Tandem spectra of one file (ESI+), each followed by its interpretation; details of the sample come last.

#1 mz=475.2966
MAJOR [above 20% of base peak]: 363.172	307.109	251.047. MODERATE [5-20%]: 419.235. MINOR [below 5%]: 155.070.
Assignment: Tentatively bis(2,4-ditert-butylphenyl) hydrogen phosphate, CC(C)(C)c1ccc(OP(=O)(O)Oc2ccc(C(C)(C)C)cc2C(C)(C)C)c(C(C)(C)C)c1 (C28H43O4P, [M+H]+). Class: Organic phosphoric acids and derivatives. Estimated probability 0.59. Observed at 5.9 min.
Ranked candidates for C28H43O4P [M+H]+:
- 59% bis(2,4-ditert-butylphenyl) hydrogen phosphate, CC(C)(C)c1ccc(OP(=O)(O)Oc2ccc(C(C)(C)C)cc2C(C)(C)C)c(C(C)(C)C)c1
- 41% other
Peaks:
- 251.047 C12H12O4P+
- 307.109 C16H20O4P+ loss of C12H24
- 363.172 C20H28O4P+ loss of C8H16
- 419.235 C24H36O4P+ loss of C4H8

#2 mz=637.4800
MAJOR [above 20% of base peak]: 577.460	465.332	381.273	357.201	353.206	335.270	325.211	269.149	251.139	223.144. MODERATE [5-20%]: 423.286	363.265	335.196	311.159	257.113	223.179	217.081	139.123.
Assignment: Ion formula probably C36H65N2O7+. Another ion of the same compound would help confirm this. Estimated probability 0.63. Observed at 5.9 min.
Peaks:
- 139.123 C8H15N2+
- 217.081 C8H13N2O5+
- 223.144 C12H19N2O2+
- 251.139 C13H19N2O3+
- 257.113 C11H17N2O5+
- 269.149 C13H21N2O4+
- 311.159 C15H23N2O5+
- 325.211 C17H29N2O4+
- 335.196 C18H27N2O4+
- 335.270 C20H35N2O2+
- 353.206 C18H29N2O5+
- 357.201 C17H29N2O6+
- 363.265 C21H35N2O3+
- 381.273 C21H37N2O4+
- 423.286 C23H39N2O5+
- 465.332 C26H45N2O5+ loss of C10H20O2
- 577.460 C34H61N2O5+ loss of C2H4O2

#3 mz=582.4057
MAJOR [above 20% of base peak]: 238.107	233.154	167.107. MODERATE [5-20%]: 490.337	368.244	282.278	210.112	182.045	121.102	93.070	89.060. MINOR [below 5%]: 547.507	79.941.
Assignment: By mass alone: 121.102 C9H13+, 93.070 C7H9+, 89.060 C4H9O2+. No formula scored well. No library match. Observed at 5.9 min.

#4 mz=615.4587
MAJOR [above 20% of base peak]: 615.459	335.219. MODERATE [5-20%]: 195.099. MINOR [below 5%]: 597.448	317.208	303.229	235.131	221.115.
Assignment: Ion formula probably C36H64NaO6+. Estimated probability 0.74. Observed at 6.0 min.
Peaks:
- 195.099 C9H16NaO3+
- 235.131 C12H20NaO3+
- 317.208 C18H30NaO3+
- 335.219 C18H32NaO4+
- 615.459 C36H64NaO6+ precursor

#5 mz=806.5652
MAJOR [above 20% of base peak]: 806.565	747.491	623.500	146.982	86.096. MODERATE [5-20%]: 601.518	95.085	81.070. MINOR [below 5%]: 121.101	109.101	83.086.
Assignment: C44H82NNaO8P+; most likely C44H82NO8P as [M+Na]+. No structure assigned. Class: Glycerophospholipids. Estimated probability 0.82. Observed at 6.0 min.
Peaks:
- 81.070 C6H9+
- 86.096 C5H12N+
- 95.085 C7H11+
- 121.101 C9H13+
- 146.982 C2H5NaO4P+
- 747.491 C41H73NaO8P+ loss of C3H9N
- 806.565 C44H82NNaO8P+ precursor

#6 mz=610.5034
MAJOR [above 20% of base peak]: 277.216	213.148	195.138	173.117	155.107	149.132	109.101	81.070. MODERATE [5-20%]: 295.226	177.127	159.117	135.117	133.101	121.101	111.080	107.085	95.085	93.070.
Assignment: C36H68NO6+; most likely C36H64O6 as [M+NH4]+. No structure assigned. Estimated probability 0.74. Observed at 6.0 min.
Peaks:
- 81.070 C6H9+
- 93.070 C7H9+
- 95.085 C7H11+
- 107.085 C8H11+
- 109.101 C8H13+
- 111.080 C7H11O+
- 121.101 C9H13+
- 133.101 C10H13+
- 135.117 C10H15+
- 149.132 C11H17+
- 155.107 C9H15O2+
- 159.117 C12H15+
- 173.117 C9H17O3+
- 177.127 C12H17O+
- 195.138 C12H19O2+
- 213.148 C12H21O3+
- 277.216 C18H29O2+
- 295.226 C18H31O3+

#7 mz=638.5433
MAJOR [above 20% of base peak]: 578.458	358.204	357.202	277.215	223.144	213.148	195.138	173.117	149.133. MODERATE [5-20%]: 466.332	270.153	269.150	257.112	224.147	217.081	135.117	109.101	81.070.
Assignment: By mass alone: 149.133 C11H17+, 135.117 C10H15+, 109.101 C8H13+, 81.070 C6H9+. No formula scored well. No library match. Observed at 6.0 min.

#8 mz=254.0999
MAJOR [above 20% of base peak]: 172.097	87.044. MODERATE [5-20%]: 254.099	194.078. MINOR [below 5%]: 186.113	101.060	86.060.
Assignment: Tentatively 2-[acetyl(2-acetyloxyethyl)amino]ethyl acetate, CC(=O)OCCN(CCOC(C)=O)C(C)=O (C10H17NO5, [M+Na]+). Class: Carboxylic acids and derivatives. Estimated probability 0.65. Observed at 6.0 min.
Ranked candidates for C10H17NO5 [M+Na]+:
- 65% 2-[acetyl(2-acetyloxyethyl)amino]ethyl acetate, CC(=O)OCCN(CCOC(C)=O)C(C)=O
- 35% other
Peaks:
- 87.044 C4H7O2+ loss of C6H10NNaO3
- 172.097 C8H14NO3+ loss of C2H3NaO2
- 194.078 C8H13NNaO3+ loss of C2H4O2
- 254.099 C10H17NNaO5+ precursor

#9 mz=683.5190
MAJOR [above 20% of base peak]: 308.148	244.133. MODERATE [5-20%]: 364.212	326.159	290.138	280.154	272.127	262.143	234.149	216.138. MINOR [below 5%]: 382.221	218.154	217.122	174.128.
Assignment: Ion formula probably C38H71N2O8+. Estimated probability 0.58. Observed at 6.1 min.
Peaks:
- 174.128 C12H16N+
- 216.138 C14H18NO+
- 217.122 C14H17O2+
- 234.149 C14H20NO2+
- 244.133 C15H18NO2+
- 262.143 C15H20NO3+
- 272.127 C16H18NO3+
- 280.154 C15H22NO4+
- 290.138 C16H20NO4+
- 308.148 C16H22NO5+
- 326.159 C16H24NO6+
- 364.212 C20H30NO5+
- 382.221 C20H32NO6+

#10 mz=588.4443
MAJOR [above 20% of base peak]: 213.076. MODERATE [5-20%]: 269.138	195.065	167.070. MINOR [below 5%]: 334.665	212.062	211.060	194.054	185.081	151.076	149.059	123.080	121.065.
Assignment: C32H62NO8+; most likely C32H58O8 as [M+NH4]+. No structure assigned. Class: Carboxylic acids and derivatives. Estimated probability 0.86. Observed at 6.1 min.
Ranked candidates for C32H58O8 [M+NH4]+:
- 27% tris(2-ethylhexyl) 2-acetyloxypropane-1,2,3-tricarboxylate, CCCCC(CC)COC(=O)CC(CC(=O)OCC(CC)CCCC)(OC(C)=O)C(=O)OCC(CC)CCCC
- 73% other
Peaks:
- 121.065 C8H9O+
- 149.059 C9H9O2+
- 167.070 C9H11O3+
- 185.081 C9H13O4+
- 195.065 C10H11O4+
- 213.076 C10H13O5+
- 269.138 C14H21O5+

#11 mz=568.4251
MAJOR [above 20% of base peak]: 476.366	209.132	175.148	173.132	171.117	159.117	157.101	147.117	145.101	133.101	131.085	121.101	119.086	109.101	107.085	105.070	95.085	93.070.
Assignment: Ion formula probably C40H55O2+. The selected precursor is its M+1 isotope peak. Estimated probability 0.54. Observed at 6.1 min.

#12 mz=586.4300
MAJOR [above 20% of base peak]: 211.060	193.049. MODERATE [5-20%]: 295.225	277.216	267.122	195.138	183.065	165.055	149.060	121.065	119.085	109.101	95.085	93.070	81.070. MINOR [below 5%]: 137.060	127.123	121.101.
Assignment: C32H60NO8+; most likely C32H56O8 as [M+NH4]+. No structure assigned. Another ion of the same compound would help confirm this. Estimated probability 0.78. Observed at 6.1 min.
Peaks:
- 81.070 C6H9+
- 93.070 C7H9+
- 95.085 C7H11+
- 109.101 C8H13+
- 119.085 C9H11+
- 121.065 C8H9O+
- 149.060 C9H9O2+
- 165.055 C9H9O3+
- 183.065 C9H11O4+
- 193.049 C10H9O4+
- 195.138 C12H19O2+
- 211.060 C10H11O5+
- 267.122 C14H19O5+
- 277.216 C18H29O2+

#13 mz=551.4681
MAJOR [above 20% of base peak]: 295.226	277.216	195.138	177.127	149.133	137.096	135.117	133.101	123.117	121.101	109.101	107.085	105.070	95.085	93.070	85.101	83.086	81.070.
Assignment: Ion formula probably C34H63O5+. Estimated probability 0.68. Observed at 6.1 min.
Peaks:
- 81.070 C6H9+
- 83.086 C6H11+
- 85.101 C6H13+
- 93.070 C7H9+
- 95.085 C7H11+
- 105.070 C8H9+
- 107.085 C8H11+
- 109.101 C8H13+
- 121.101 C9H13+
- 123.117 C9H15+
- 133.101 C10H13+
- 135.117 C10H15+
- 137.096 C9H13O+
- 149.133 C11H17+
- 177.127 C12H17O+
- 195.138 C12H19O2+
- 277.216 C18H29O2+
- 295.226 C18H31O3+

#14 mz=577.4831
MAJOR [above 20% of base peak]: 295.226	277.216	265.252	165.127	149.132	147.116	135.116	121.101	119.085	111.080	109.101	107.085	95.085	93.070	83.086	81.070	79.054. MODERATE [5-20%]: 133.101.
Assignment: Ion formula probably C36H65O5+. A better scan would help confirm this. Estimated probability 0.88. Observed at 6.1 min.
Peaks:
- 79.054 C6H7+
- 81.070 C6H9+
- 83.086 C6H11+
- 93.070 C7H9+
- 95.085 C7H11+
- 107.085 C8H11+
- 109.101 C8H13+
- 111.080 C7H11O+
- 119.085 C9H11+
- 121.101 C9H13+
- 133.101 C10H13+
- 135.116 C10H15+
- 147.116 C11H15+
- 149.132 C11H17+
- 165.127 C11H17O+
- 265.252 C18H33O+
- 277.216 C18H29O2+
- 295.226 C18H31O3+

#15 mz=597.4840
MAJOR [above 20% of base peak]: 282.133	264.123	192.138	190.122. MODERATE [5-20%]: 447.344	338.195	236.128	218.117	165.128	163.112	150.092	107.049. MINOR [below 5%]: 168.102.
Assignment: Ion formula probably C34H65N2O6+. Another ion of the same compound would help confirm this. Estimated probability 0.66. Observed at 6.1 min.
Peaks:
- 107.049 C7H7O+
- 150.092 C9H12NO+
- 163.112 C11H15O+
- 165.128 C11H17O+
- 168.102 C9H14NO2+
- 190.122 C12H16NO+
- 192.138 C12H18NO+
- 218.117 C13H16NO2+
- 236.128 C13H18NO3+
- 264.123 C14H18NO4+
- 282.133 C14H20NO5+
- 447.344 C23H47N2O6+ loss of C11H18

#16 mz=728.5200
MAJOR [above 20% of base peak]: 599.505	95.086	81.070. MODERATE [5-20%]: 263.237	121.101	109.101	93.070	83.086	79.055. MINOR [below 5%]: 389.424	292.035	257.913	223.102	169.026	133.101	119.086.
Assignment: Likely CCCCCC=CCC=CCCCCCCCC(=O)OCC(COP(=O)(O)OC)OC(=O)CCCCCCCC=CCC=CCCCCC or a close isomer (C40H71O8P, [M+NH4]+). Estimated probability 0.72. Observed at 6.2 min.
Ranked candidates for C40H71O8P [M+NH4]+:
- 72% CCCCCC=CCC=CCCCCCCCC(=O)OCC(COP(=O)(O)OC)OC(=O)CCCCCCCC=CCC=CCCCCC
- 3% CCC=CCC=CCC=CCCCCCCCCCC(=O)OC(COC(=O)CCCCCCCC=CCCCCCC)COP(=O)(O)OC
- 25% other
Peaks:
- 79.055 C6H7+
- 81.070 C6H9+
- 83.086 C6H11+
- 93.070 C7H9+
- 95.086 C7H11+
- 109.101 C8H13+
- 121.101 C9H13+
- 169.026 C4H10O5P+
- 263.237 C18H31O+
- 599.505 C39H67O4+ loss of CH8NO4P

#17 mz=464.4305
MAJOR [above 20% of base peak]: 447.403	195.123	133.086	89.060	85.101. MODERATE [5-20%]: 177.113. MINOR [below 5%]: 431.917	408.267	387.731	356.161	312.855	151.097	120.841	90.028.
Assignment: [M+NH4]+ of C26H54O5; a weak lead is 2-[2-[2-(2-octadecoxyethoxy)ethoxy]ethoxy]ethanol, CCCCCCCCCCCCCCCCCCOCCOCCOCCOCCO or something close to it. Class: Organooxygen compounds. Estimated probability 0.68. Observed at 6.2 min.
Ranked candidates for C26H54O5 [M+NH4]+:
- 68% 2-[2-[2-(2-octadecoxyethoxy)ethoxy]ethoxy]ethanol, CCCCCCCCCCCCCCCCCCOCCOCCOCCOCCO
- 32% other
Peaks:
- 85.101 C6H13+
- 151.097 C6H15O4+
- 195.123 C8H19O5+
- 447.403 C26H55O5+ loss of NH3

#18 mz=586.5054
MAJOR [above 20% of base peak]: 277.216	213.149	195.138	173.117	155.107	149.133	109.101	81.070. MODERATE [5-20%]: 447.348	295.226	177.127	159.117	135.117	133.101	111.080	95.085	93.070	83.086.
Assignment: C34H68NO6+; most likely C34H64O6 as [M+NH4]+. No structure assigned. A better scan would help confirm this. Estimated probability 0.82. Observed at 6.2 min.
Peaks:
- 81.070 C6H9+
- 83.086 C6H11+
- 93.070 C7H9+
- 95.085 C7H11+
- 109.101 C8H13+
- 111.080 C7H11O+
- 133.101 C10H13+
- 135.117 C10H15+
- 149.133 C11H17+
- 155.107 C9H15O2+
- 159.117 C12H15+
- 173.117 C9H17O3+
- 177.127 C12H17O+
- 195.138 C12H19O2+
- 213.149 C12H21O3+
- 277.216 C18H29O2+
- 295.226 C18H31O3+

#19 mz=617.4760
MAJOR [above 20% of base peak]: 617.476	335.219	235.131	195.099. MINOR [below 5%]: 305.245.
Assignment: Ion formula probably C36H66NaO6+. A better scan would help confirm this. Estimated probability 0.87. Observed at 6.2 min.
Ranked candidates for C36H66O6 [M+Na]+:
- 6% CCCCCCCCC=CCCCCCCCC(=O)OC1CC(=O)OC(CCCCC(C)CC(C)(O)CCC(C)O)C1 (in silico)
- 94% other
Peaks:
- 195.099 C9H16NaO3+
- 235.131 C12H20NaO3+
- 305.245 C18H34NaO2+
- 335.219 C18H32NaO4+
- 617.476 C36H66NaO6+ precursor

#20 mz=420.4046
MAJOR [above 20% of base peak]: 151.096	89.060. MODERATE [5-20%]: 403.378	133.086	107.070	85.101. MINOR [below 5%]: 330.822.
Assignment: [M+NH4]+ of C24H50O4; a weak lead is 2-[2-(2-octadecoxyethoxy)ethoxy]ethanol, CCCCCCCCCCCCCCCCCCOCCOCCOCCO or something close to it. Class: Organooxygen compounds. Estimated probability 0.66. Observed at 6.2 min.
Ranked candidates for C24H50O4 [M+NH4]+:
- 66% 2-[2-(2-octadecoxyethoxy)ethoxy]ethanol, CCCCCCCCCCCCCCCCCCOCCOCCOCCO
- 3% CC(C)CCCCCCCCCCCCCCCOCCOCCOCCO (in silico)
- 31% other
Peaks:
- 85.101 C6H13+
- 107.070 C4H11O3+
- 151.096 C6H15O4+
- 403.378 C24H51O4+ loss of NH3

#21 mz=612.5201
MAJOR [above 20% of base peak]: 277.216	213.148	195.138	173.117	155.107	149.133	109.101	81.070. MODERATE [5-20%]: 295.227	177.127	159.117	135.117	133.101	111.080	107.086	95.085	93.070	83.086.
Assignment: Ion formula probably C36H70NO6+. Estimated probability 0.65. Observed at 6.2 min.
Peaks:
- 81.070 C6H9+
- 83.086 C6H11+
- 93.070 C7H9+
- 95.085 C7H11+
- 107.086 C8H11+
- 109.101 C8H13+
- 111.080 C7H11O+
- 133.101 C10H13+
- 135.117 C10H15+
- 149.133 C11H17+
- 155.107 C9H15O2+
- 159.117 C12H15+
- 173.117 C9H17O3+
- 177.127 C12H17O+
- 195.138 C12H19O2+
- 213.148 C12H21O3+
- 277.216 C18H29O2+
- 295.227 C18H31O3+

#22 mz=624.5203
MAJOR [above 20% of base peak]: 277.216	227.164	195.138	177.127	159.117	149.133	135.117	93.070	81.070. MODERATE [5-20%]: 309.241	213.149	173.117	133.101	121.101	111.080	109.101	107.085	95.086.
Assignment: C37H70NO6+; most likely C37H66O6 as [M+NH4]+. No structure assigned. Estimated probability 0.80. Observed at 6.3 min.
Peaks:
- 81.070 C6H9+
- 93.070 C7H9+
- 95.086 C7H11+
- 107.085 C8H11+
- 109.101 C8H13+
- 111.080 C7H11O+
- 121.101 C9H13+
- 133.101 C10H13+
- 135.117 C10H15+
- 149.133 C11H17+
- 159.117 C12H15+
- 173.117 C9H17O3+
- 177.127 C12H17O+
- 195.138 C12H19O2+
- 213.149 C12H21O3+
- 227.164 C13H23O3+
- 277.216 C18H29O2+
- 309.241 C19H33O3+

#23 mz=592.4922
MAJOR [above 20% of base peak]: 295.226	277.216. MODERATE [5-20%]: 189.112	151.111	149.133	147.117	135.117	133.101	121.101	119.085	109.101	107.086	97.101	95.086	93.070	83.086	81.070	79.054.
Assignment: C36H66NO5+; most likely C36H62O5 as [M+NH4]+. No structure assigned. Estimated probability 0.83. Observed at 6.4 min.
Peaks:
- 79.054 C6H7+
- 81.070 C6H9+
- 83.086 C6H11+
- 93.070 C7H9+
- 95.086 C7H11+
- 97.101 C7H13+
- 107.086 C8H11+
- 109.101 C8H13+
- 119.085 C9H11+
- 121.101 C9H13+
- 133.101 C10H13+
- 135.117 C10H15+
- 147.117 C11H15+
- 149.133 C11H17+
- 151.111 C10H15O+
- 189.112 C9H17O4+
- 277.216 C18H29O2+
- 295.226 C18H31O3+

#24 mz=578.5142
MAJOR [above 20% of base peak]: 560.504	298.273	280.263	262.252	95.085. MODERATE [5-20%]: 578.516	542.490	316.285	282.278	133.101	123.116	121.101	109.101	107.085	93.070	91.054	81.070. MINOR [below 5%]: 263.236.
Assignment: C36H68NO4+; most likely C36H67NO4 as [M+H]+. No structure assigned. Estimated probability 0.98. Observed at 6.4 min.
Peaks:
- 81.070 C6H9+
- 91.054 C7H7+
- 93.070 C7H9+
- 95.085 C7H11+
- 107.085 C8H11+
- 109.101 C8H13+
- 121.101 C9H13+
- 123.116 C9H15+
- 133.101 C10H13+
- 262.252 C18H32N+
- 263.236 C18H31O+
- 280.263 C18H34NO+
- 282.278 C18H36NO+
- 298.273 C18H36NO2+
- 316.285 C18H38NO3+
- 542.490 C36H64NO2+ loss of 2 H2O
- 560.504 C36H66NO3+ loss of H2O
- 578.516 C36H68NO4+ precursor

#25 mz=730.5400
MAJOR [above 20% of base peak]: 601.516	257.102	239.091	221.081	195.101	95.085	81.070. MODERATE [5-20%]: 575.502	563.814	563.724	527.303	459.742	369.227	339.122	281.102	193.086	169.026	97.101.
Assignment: Ion formula probably C40H77NO8P+. A better scan would help confirm this. Estimated probability 0.55. Observed at 6.4 min.
Peaks:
- 81.070 C6H9+
- 95.085 C7H11+
- 97.101 C7H13+
- 169.026 C4H10O5P+
- 193.086 C11H13O3+
- 195.101 C11H15O3+
- 221.081 C12H13O4+
- 239.091 C12H15O5+
- 575.502 C37H67O4+ loss of C3H10NO4P
- 601.516 C39H69O4+ loss of CH8NO4P

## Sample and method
Organism or sample type: Zea mays, Bacillus subtilis
MS platform: Q-Exactive
Preparation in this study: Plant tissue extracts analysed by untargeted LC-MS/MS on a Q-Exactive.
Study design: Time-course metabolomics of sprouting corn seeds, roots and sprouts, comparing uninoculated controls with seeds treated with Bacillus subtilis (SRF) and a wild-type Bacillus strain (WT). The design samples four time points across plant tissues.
Time: time point T3
Material: seed
Title: Corn Time Laps II
MassIVE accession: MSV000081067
